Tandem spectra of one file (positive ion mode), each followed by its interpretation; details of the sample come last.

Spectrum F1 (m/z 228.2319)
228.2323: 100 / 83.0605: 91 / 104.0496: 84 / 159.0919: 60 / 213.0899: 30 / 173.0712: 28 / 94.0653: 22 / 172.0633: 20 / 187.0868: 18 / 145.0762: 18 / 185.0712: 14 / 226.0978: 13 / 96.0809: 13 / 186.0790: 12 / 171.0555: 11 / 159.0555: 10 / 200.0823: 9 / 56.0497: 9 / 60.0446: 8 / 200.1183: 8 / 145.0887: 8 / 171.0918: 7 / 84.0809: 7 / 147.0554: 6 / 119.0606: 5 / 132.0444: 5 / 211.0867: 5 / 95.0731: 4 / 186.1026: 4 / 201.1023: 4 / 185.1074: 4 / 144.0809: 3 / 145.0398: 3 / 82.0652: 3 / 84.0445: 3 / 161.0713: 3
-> Main product ions: 96.0809 C6H10N+, 56.0497 C3H6N+. Tentative composition C14H30NO+. RT = 10.9 min

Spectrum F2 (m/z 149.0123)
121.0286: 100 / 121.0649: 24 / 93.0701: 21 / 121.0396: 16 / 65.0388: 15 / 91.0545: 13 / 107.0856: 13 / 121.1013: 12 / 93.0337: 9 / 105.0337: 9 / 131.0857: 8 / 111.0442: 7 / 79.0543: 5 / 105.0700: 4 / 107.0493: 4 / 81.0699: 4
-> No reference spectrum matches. No confident formula. RT = 10.9 min

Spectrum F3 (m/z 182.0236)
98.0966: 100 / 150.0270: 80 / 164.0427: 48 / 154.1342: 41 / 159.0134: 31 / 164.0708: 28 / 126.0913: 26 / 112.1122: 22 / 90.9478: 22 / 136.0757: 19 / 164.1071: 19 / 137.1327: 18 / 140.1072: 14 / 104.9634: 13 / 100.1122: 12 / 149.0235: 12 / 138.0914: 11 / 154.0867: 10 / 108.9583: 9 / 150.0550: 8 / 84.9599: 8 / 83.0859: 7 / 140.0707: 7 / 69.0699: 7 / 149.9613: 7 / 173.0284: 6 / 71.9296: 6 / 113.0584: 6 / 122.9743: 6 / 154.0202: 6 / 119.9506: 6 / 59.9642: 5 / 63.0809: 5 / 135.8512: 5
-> Likely iron adduct ion: FeC4H14O4+. This scan alone may not settle the call. RT = 10.9 min

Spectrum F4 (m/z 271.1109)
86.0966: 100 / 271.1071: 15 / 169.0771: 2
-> Tentative composition C12H19N2O3S+. RT = 10.9 min.
Ranked candidates for C12H18N2O3S [M+H]+: CCCNC(C)C(=O)Nc1c(C)csc1C(=O)O (0.20) | something else (0.80)

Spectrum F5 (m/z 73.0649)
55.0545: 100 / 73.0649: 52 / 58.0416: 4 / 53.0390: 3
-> Ion C4H9O+, likely [M+H]+ of C4H8O; structure open. Class: Organooxygen compounds. RT = 10.9 min.
Ranked candidates for C4H8O [M+H]+: Butanone, CCC(C)=O (0.47) | 2-methylpropanal, CC(C)C=O (0.11) | something else (0.42)

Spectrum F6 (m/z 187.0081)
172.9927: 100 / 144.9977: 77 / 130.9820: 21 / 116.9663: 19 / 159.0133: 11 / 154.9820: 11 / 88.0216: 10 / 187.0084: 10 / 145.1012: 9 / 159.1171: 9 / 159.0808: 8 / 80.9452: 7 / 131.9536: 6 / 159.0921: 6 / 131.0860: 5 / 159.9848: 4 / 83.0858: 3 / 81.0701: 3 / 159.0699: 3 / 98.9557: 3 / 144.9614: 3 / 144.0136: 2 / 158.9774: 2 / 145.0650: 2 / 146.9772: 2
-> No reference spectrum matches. No confident formula. Mass differences fit CO to 159.0133, CH4O to 154.9820, C2H2O to 144.9977. RT = 10.9 min

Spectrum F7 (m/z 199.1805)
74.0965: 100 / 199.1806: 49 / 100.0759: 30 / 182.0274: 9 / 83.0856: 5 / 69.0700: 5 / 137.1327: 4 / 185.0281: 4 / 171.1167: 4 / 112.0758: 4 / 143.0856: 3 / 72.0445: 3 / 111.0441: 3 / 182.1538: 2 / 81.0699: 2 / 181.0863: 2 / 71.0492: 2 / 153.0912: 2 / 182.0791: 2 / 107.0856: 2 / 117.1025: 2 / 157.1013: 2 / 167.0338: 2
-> Fragments: 137.1327 C10H17+, 100.0759 C5H10NO+, 83.0856 C6H11+, 74.0965 C4H12N+, 69.0700 C5H9+. Tentatively 3-cyclohexyl-1,1-diethylurea, CCN(CC)C(=O)NC1CCCCC1 or a related isomer (C11H22N2O, [M+H]+). RT = 10.9 min.
Ranked candidates for C11H22N2O [M+H]+: 3-cyclohexyl-1,1-diethylurea, CCN(CC)C(=O)NC1CCCCC1 (0.27) | something else (0.73)

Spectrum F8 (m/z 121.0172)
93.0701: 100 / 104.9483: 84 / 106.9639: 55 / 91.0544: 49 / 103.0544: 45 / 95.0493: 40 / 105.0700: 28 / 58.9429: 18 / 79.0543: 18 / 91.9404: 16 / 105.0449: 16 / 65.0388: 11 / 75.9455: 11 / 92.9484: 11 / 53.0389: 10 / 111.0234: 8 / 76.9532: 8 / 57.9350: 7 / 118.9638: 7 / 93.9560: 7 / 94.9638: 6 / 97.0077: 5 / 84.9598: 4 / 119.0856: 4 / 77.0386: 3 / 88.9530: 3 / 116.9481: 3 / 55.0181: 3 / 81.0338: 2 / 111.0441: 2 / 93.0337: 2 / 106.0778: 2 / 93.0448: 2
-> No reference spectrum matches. No confident formula. RT = 10.9 min

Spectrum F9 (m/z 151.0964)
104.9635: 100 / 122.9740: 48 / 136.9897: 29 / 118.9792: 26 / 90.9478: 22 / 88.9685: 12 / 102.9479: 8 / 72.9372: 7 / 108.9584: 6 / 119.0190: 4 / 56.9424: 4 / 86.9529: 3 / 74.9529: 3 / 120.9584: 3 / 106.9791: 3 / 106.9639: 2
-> Ion C6H15O4+, likely [M+H]+ of C6H14O4; structure open. Much of the strong signal is not assigned to this ion. RT = 11.0 min

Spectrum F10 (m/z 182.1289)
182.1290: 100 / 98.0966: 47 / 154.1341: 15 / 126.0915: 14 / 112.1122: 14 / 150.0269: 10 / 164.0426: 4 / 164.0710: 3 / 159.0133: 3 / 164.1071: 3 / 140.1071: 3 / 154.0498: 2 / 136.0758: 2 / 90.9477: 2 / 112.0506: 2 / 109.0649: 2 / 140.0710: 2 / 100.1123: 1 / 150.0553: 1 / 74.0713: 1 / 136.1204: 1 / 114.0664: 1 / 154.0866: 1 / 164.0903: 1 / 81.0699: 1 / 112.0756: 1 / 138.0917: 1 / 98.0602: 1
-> Ion C9H16N3O+, likely [M+H]+ of C9H15N3O; structure open. RT = 11.0 min.
Ranked candidates for C9H15N3O [M+H]+: 2-amino-1-methyl-1,3-diazaspiro[4.5]dec-2-en-4-one, CN1C(N)=NC(=O)C12CCCCC2 (0.12) | 9-methyl-2-methylimino-1,3-diazaspiro[4.4]nonan-4-one, CN=C1NC(=O)C2(CCCC2C)N1 (0.08) | CN1C(=O)C2(CCCCC2)N=C1N (in silico) (0.03) | something else (0.77)

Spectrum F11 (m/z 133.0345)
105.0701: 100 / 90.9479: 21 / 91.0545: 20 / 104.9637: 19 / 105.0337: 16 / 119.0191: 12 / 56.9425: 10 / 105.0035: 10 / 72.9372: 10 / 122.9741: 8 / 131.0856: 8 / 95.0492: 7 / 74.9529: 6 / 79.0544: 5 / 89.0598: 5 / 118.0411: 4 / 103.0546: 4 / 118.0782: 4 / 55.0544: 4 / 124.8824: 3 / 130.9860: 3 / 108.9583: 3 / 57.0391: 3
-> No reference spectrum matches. No confident formula. Mass differences fit C2H4 to 105.0035. RT = 11.0 min

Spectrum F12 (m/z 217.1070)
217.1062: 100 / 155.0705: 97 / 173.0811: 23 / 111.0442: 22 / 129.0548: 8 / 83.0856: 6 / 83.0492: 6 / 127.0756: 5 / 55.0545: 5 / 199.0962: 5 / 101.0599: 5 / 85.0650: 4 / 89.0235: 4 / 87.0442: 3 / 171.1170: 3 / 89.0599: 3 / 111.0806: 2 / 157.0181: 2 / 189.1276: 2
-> Tentatively Lactone G (AA-DEG), O=C1CCCCC(=O)OCCOCCO1 or a related isomer (C10H16O5, [M+H]+). RT = 11.0 min.
Ranked candidates for C10H16O5 [M+H]+: Lactone G (AA-DEG), O=C1CCCCC(=O)OCCOCCO1 (0.46) | something else (0.54)

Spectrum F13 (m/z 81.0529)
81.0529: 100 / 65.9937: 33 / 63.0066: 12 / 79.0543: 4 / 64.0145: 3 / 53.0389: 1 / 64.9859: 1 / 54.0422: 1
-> Tentative composition C5H6N+. The selected precursor is its M+1 isotope peak. RT = 11.0 min

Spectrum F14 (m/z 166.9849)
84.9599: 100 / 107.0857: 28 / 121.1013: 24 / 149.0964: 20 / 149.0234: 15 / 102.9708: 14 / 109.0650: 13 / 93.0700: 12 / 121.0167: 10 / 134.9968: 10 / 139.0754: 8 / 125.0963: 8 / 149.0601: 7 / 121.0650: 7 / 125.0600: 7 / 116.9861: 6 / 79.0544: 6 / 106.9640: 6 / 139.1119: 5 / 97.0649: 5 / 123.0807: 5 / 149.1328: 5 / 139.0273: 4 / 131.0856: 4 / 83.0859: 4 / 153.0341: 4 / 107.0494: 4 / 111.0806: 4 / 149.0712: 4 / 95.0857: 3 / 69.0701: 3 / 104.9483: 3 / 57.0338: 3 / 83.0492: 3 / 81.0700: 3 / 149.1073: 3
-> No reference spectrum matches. No confident formula. RT = 11.0 min

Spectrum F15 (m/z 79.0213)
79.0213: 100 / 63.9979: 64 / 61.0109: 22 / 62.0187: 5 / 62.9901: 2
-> [M+H]+ of C2H6OS: Dimethyl sulfoxide, C[S+](C)[O-]. RT = 11.0 min.
Ranked candidates for C2H6OS [M+H]+: Dimethyl sulfoxide, C[S+](C)[O-] (0.90) | something else (0.10)

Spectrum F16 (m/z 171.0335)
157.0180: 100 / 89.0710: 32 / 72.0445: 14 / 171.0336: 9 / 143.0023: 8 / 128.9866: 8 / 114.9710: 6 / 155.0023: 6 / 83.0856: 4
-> Likely calcium adduct ion: CaC7H10NNa+. RT = 11.0 min

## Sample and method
Mass spectrometer: Q Exactive HF
Sample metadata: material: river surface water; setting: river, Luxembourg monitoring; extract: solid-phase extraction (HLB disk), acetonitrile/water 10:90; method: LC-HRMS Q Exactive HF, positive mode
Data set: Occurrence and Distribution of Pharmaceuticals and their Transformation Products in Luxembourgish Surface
